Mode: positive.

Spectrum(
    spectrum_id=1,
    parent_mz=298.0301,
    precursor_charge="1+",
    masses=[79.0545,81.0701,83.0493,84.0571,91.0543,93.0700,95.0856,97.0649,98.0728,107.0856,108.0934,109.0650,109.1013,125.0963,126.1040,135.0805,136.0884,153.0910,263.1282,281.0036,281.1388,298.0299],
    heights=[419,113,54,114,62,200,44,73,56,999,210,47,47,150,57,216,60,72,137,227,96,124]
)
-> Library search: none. Candidate ion formulas, none certain: C13H13ClNO3S+ (score 0.50, explains 88%). Mass differences fit NH3 to 281.0036. Fragments with one fitting formula: 97.0649 C6H9O+, 93.0700 C7H9+, 91.0543 C7H7+, 83.0493 C5H7O+, 81.0701 C6H9+, 79.0545 C6H7+. Retention 6.3 min.

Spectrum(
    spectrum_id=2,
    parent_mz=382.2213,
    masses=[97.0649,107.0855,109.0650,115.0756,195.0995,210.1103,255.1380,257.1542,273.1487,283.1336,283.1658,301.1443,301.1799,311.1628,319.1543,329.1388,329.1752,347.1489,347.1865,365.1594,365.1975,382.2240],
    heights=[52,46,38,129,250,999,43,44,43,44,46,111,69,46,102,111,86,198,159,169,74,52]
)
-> Ion C20H32NO6+, likely [M+NH4]+ of C20H28O6; structure open. This scan alone may not settle the call. Retention 6.5 min.
Assigned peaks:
97.0649: C6H9O+
107.0855: C8H11+
115.0756: C6H11O2+
255.1380: C17H19O2+ (loss of C3H13NO4)
257.1542: C17H21O2+ (loss of C3H11NO4)
273.1487: C17H21O3+ (loss of C3H11NO3)
283.1336: C18H19O3+ (loss of C2H13NO3)
301.1443: C18H21O4+ (loss of C2H11NO2)
301.1799: C19H25O3+ (loss of CH7NO3)
319.1543: C18H23O5+ (loss of C2H9NO)
329.1752: C20H25O4+ (loss of 2 H2O + NH3)
347.1865: C20H27O5+ (loss of H2O + NH3)
382.2240: precursor

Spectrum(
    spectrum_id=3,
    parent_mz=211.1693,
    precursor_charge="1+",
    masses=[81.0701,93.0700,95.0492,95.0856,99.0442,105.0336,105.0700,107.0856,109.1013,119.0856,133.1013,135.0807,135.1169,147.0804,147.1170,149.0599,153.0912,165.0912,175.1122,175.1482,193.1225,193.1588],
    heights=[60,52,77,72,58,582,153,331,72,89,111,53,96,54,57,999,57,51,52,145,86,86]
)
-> Ion C13H23O2+, likely [M+H]+ of C13H22O2; structure open. Retention 6.4 min.

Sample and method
Source given for the study: environmental samples
Mass spectrometer: Q Exactive
Study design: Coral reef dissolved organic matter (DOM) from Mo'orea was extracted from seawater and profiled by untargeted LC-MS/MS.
Material: seawater DOM (PPL extract)
Setting: coral reef, Mo'orea
Method: Q Exactive LC-MS/MS, PPL extract
Title: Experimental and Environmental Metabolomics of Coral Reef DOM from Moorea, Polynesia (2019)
